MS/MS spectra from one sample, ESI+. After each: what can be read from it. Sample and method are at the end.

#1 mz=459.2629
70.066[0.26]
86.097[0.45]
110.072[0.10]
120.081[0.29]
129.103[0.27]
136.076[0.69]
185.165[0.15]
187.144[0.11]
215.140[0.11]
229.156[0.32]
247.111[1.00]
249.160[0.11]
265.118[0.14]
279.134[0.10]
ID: Tentative composition C24H35N4O5+. This spectrum alone may not be enough to confirm it. Observed at 3.2 min.
Chance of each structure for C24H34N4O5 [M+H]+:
CC(C)C(N)C(=O)N1CCCC1C(=O)N1CCCC1C(=O)NC(Cc1ccccc1)C(=O)O (in silico) 12%
not listed 88%

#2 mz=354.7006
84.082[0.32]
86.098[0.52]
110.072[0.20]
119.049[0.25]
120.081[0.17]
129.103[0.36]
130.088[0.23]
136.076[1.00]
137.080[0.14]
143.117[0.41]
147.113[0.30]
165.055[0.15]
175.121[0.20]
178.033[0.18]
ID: By mass alone: 147.113 C6H15N2O2+, 120.081 C8H10N+, 84.082 C5H10N+. Often a marker: 120.081 (phenylalanine immonium), 84.082 (lysine or pipecolate immonium); isomers are possible. Formula: undetermined. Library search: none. Observed at 2.8 min.

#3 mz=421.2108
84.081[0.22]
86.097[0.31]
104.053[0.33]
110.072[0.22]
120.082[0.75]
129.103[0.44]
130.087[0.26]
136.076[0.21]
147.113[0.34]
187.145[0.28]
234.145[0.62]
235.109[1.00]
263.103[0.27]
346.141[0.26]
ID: By mass alone: 129.103 C6H13N2O+, 120.082 C8H10N+, 86.097 C5H12N+. Often a marker: 120.082 (phenylalanine immonium), 86.097 (leucine or isoleucine immonium); isomers are possible. Formula: undetermined. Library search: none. Observed at 3.4 min.

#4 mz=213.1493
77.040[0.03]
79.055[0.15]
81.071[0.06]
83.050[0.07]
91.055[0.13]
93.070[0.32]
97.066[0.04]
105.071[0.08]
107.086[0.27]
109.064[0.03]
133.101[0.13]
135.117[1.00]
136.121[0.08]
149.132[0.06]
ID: Ion formula C12H21O3+; adduct and structure open. This scan alone may not settle the call. Observed at 3.2 min.
Chance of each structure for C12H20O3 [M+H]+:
Dihydrojasmonic Acid, CCCCCC1C(=O)CCC1CC(=O)O 17%
not listed 83%

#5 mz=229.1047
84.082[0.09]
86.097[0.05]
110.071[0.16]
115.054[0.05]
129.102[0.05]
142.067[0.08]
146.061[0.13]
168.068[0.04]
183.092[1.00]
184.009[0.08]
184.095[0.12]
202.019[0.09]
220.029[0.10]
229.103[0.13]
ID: By mass alone: 110.071 C5H8N3+. Often a marker: 110.071 (histidine immonium); isomers are possible. Formula: undetermined. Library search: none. Observed at 2.9 min.

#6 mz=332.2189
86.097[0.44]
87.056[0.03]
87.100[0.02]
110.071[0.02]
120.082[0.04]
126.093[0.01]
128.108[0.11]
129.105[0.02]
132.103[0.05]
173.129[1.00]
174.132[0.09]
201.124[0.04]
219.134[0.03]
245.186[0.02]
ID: Tentatively Ser-Ile-Leu, CCC(C)C(NC(=O)C(N)CO)C(=O)NC(CC(C)C)C(=O)O or a related isomer (C15H29N3O5, [M+H]+). Likely class: Carboxylic acids and derivatives. Observed at 3.3 min.
Chance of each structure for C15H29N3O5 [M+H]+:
Ser-Ile-Ile, CCC(C)C(NC(=O)C(NC(=O)C(N)CO)C(C)CC)C(=O)O 16%
Ser-Ile-Leu, CCC(C)C(NC(=O)C(N)CO)C(=O)NC(CC(C)C)C(=O)O 10%
Ser-Leu-Leu, CC(C)CC(NC(=O)C(CC(C)C)NC(=O)C(N)CO)C(=O)O 4%
Ser-Leu-Ile, CCC(C)C(NC(=O)C(CC(C)C)NC(=O)C(N)CO)C(=O)O 4%
not listed 66%

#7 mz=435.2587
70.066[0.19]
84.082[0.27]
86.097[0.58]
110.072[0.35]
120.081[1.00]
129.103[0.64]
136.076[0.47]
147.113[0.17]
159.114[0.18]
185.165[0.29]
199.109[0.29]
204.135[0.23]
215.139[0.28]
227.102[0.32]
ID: By mass alone: 120.081 C8H10N+, 86.097 C5H12N+, 84.082 C5H10N+. Often a marker: 120.081 (phenylalanine immonium), 86.097 (leucine or isoleucine immonium), 84.082 (lysine or pipecolate immonium); isomers are possible. Formula: undetermined. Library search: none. Observed at 3.2 min.

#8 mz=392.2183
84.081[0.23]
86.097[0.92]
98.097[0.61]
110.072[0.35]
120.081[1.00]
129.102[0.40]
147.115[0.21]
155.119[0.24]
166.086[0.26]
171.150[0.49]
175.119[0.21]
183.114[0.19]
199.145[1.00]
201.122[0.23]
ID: By mass alone: 120.081 C8H10N+, 98.097 C6H12N+, 86.097 C5H12N+. Often a marker: 120.081 (phenylalanine immonium), 86.097 (leucine or isoleucine immonium); isomers are possible. Formula: undetermined. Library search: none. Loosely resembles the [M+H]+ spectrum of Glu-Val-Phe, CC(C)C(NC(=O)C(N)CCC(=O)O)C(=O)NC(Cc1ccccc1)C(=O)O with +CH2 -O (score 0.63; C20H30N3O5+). Observed at 3.4 min.

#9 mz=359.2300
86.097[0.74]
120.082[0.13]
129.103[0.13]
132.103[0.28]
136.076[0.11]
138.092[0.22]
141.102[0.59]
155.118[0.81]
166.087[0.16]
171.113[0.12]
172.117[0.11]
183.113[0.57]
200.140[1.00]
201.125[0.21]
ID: Likely formula C16H30N4O5 ([M+H]+, ion C16H31N4O5+). Observed at 3.3 min.
Chance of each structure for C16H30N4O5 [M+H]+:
Asn-Leu-Leu, CC(C)CC(NC(=O)C(CC(C)C)NC(=O)C(N)CC(N)=O)C(=O)O 30%
not listed 70%

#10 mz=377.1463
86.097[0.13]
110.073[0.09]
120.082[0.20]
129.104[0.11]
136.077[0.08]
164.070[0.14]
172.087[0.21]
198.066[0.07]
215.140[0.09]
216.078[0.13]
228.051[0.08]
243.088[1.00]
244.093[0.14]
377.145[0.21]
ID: Likely Riboflavin, Cc1cc2nc3c(=O)[nH]c(=O)nc-3n(CC(O)C(O)C(O)CO)c2cc1C (C17H20N4O6, [M+H]+). Observed at 3.1 min.
Chance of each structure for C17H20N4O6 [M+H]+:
Riboflavin, Cc1cc2nc3c(=O)[nH]c(=O)nc-3n(CC(O)C(O)C(O)CO)c2cc1C 74%
Cc1cc2nc(-c3nnco3)c(=O)n(CC(O)C(O)C(O)CO)c2cc1C 7%
Cc1cc2nc3[nH]c(=O)n(CC(O)C(O)C(O)CO)c(=O)c3nc2cc1C 6%
Cc1cccc2c1nc1c(=O)n(C)c(=O)nc-1n2CC(O)C(O)C(O)CO 4%
not listed 9%

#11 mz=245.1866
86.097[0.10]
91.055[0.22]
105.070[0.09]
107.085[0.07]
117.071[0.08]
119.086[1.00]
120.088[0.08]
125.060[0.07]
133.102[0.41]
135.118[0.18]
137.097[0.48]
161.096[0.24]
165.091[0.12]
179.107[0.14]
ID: Likely formula C12H24N2O3 ([M+H]+, ion C12H25N2O3+). This scan alone may not settle the call. Observed at 3.2 min.

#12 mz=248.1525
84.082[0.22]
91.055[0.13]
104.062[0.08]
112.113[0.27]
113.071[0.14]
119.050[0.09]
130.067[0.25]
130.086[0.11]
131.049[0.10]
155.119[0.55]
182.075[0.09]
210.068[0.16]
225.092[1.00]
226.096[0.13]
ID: By mass alone: 155.119 C8H15N2O+, 113.071 C5H9N2O+, 112.113 C7H14N+. Formula: undetermined. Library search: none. Observed at 3.1 min.

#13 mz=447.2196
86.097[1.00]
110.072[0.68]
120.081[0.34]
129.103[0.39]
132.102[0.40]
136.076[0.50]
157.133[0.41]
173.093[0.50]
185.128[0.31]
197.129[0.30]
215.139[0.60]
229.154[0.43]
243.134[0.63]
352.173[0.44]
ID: By mass alone: 120.081 C8H10N+, 86.097 C5H12N+. Often a marker: 120.081 (phenylalanine immonium), 86.097 (leucine or isoleucine immonium); isomers are possible. Formula: undetermined. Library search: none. Observed at 3.1 min.

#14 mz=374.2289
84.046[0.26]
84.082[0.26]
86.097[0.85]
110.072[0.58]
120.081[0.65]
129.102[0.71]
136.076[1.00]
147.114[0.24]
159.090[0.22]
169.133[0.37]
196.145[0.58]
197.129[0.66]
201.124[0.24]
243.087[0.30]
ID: Tentative composition C17H32N3O6+. Observed at 3.2 min.

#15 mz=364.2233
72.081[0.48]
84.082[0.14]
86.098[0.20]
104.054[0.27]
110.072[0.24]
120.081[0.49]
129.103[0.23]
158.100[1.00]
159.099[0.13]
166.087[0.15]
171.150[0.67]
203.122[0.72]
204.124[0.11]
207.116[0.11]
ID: Likely formula C19H29N3O4 ([M+H]+, ion C19H30N3O4+). Observed at 3.3 min.

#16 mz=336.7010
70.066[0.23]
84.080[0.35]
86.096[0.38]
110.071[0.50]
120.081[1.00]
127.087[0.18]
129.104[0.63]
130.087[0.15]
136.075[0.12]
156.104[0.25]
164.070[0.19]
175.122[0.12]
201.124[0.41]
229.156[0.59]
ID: By mass alone: 120.081 C8H10N+, 86.096 C5H12N+, 84.080 C5H10N+. Often a marker: 120.081 (phenylalanine immonium), 86.096 (leucine or isoleucine immonium), 84.080 (lysine or pipecolate immonium); isomers are possible. Formula: undetermined. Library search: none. Observed at 3.0 min.

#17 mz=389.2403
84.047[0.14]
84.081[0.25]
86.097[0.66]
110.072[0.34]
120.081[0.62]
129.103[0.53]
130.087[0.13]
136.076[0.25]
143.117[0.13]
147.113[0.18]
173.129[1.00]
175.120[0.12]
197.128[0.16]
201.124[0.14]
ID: Tentative composition C17H33N4O6+. Observed at 3.1 min.

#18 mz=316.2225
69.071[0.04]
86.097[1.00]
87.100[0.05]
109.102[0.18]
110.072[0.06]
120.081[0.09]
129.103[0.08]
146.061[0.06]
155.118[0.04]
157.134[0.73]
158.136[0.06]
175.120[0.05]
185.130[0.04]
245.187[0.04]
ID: Tentative composition C15H30N3O4+. Observed at 3.2 min.

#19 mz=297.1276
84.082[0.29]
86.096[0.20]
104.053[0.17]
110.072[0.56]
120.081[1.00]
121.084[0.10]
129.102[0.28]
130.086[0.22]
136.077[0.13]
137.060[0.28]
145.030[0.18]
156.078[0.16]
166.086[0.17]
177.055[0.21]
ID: Tentatively H-Met-Phe-OH, CSCCC(N)C(=O)NC(Cc1ccccc1)C(=O)O or a related isomer (C14H20N2O3S, [M+H]+). Likely class: Carboxylic acids and derivatives. This scan alone may not settle the call. Observed at 3.0 min.
Chance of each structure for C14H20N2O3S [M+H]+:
H-Met-Phe-OH, CSCCC(N)C(=O)NC(Cc1ccccc1)C(=O)O 55%
not listed 45%

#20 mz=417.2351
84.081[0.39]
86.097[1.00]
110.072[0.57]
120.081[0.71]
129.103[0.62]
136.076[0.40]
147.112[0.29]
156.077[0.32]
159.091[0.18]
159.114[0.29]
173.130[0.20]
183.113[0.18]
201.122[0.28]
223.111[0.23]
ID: By mass alone: 129.103 C6H13N2O+, 120.081 C8H10N+, 86.097 C5H12N+. Often a marker: 120.081 (phenylalanine immonium), 86.097 (leucine or isoleucine immonium); isomers are possible. Formula: undetermined. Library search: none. Observed at 3.2 min.

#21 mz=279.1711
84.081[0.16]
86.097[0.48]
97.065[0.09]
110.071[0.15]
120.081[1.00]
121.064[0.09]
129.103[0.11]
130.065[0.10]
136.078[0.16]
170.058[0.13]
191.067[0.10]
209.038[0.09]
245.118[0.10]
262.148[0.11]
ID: Tentatively H-Ile-Phe, CCC(C)C(N)C(=O)NC(Cc1ccccc1)C(=O)O or a related isomer (C15H22N2O3, [M+H]+). Likely class: Carboxylic acids and derivatives. Observed at 3.1 min.
Chance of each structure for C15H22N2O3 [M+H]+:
H-Leu-Phe-OH, CC(C)CC(N)C(=O)NC(Cc1ccccc1)C(=O)O 21%
H-Ile-Phe, CCC(C)C(N)C(=O)NC(Cc1ccccc1)C(=O)O 8%
2-(2-aminohexanoylamino)-3-phenylpropanoic acid, CCCCC(N)C(=O)NC(Cc1ccccc1)C(=O)O 7%
not listed 64%

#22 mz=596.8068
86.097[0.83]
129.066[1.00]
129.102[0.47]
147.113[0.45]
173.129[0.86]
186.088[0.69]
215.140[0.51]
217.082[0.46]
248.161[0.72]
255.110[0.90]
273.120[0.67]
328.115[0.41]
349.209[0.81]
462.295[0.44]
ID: By mass alone: 86.097 C5H12N+. Formula: undetermined. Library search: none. Observed at 3.2 min.

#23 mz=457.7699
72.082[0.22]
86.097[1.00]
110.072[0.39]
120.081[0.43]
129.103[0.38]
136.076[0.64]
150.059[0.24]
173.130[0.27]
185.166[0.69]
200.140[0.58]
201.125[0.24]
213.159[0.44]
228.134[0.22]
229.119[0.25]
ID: By mass alone: 120.081 C8H10N+, 86.097 C5H12N+, 72.082 C4H10N+. Often a marker: 120.081 (phenylalanine immonium), 86.097 (leucine or isoleucine immonium); isomers are possible. Formula: undetermined. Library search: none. Observed at 3.4 min.

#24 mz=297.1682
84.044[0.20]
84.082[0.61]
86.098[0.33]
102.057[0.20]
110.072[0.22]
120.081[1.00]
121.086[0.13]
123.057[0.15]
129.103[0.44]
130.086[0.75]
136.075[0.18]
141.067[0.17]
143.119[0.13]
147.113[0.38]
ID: By mass alone: 120.081 C8H10N+, 86.098 C5H12N+, 84.082 C5H10N+. Often a marker: 120.081 (phenylalanine immonium), 86.098 (leucine or isoleucine immonium), 84.082 (lysine or pipecolate immonium); isomers are possible. Formula: undetermined. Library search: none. Observed at 2.9 min.

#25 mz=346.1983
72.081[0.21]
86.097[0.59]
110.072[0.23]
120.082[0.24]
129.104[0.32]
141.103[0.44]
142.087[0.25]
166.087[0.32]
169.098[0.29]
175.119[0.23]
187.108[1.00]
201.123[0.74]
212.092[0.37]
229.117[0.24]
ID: Tentatively Leu-Asp-Val, CC(C)CC(N)C(=O)NC(CC(=O)O)C(=O)NC(C(=O)O)C(C)C or a related isomer (C15H27N3O6, [M+H]+). Observed at 2.9 min.

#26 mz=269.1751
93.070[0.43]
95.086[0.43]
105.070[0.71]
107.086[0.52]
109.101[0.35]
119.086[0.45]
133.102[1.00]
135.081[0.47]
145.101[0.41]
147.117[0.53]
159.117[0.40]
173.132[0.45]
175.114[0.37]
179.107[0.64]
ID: By mass alone: 147.117 C11H15+, 133.102 C10H13+, 105.070 C8H9+. Formula: undetermined. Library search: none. Observed at 3.0 min.

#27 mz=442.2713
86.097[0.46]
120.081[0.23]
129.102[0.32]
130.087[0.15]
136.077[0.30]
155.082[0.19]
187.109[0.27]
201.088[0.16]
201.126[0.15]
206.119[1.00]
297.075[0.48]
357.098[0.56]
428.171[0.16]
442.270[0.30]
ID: Likely formula C25H35N3O4 ([M+H]+, ion C25H36N3O4+). Likely class: Phenols. This scan alone may not settle the call. Observed at 3.3 min.
Chance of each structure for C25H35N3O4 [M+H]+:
NCCCCN(CCCNC(=O)CCc1ccc(O)cc1)C(=O)CCc1ccc(O)cc1 (in silico) 13%
O=C(CCc1ccc(O)cc1)NCCCCNCCCNC(=O)CCc1ccc(O)cc1 (in silico) 5%
not listed 82%

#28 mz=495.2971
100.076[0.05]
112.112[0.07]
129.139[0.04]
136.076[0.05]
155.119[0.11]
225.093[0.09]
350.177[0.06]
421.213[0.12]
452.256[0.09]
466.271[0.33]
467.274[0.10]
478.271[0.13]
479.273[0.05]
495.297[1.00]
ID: Precursor loses NH3 to 478.271. Likely formula C28H38N4O4 ([M+H]+, ion C28H39N4O4+). Observed at 3.1 min.
Chance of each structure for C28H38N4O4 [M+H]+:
O=C1CC2NCCCNCCCCN(CCCN1)C(=O)CCc1ccc(O)c(c1)Oc1ccc2cc1 (in silico) 17%
not listed 83%

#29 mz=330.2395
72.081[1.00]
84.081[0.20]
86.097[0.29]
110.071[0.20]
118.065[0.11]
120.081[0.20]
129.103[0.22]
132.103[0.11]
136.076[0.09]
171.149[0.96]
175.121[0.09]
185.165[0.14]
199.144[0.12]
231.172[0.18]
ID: Tentative composition C16H32N3O4+. This scan alone may not settle the call. Observed at 3.1 min.

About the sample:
Sample origin: Mus musculus
MS platform: maXis
Preparation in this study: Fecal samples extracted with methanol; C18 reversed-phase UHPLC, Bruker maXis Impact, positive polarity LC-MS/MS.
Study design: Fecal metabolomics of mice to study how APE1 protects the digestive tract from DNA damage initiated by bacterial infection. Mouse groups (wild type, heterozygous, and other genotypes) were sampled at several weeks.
Material: feces
Method: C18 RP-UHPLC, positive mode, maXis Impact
Extract: methanol
Dataset: SEED Mouse Fecal
Tags: mouse, fecal, SEED
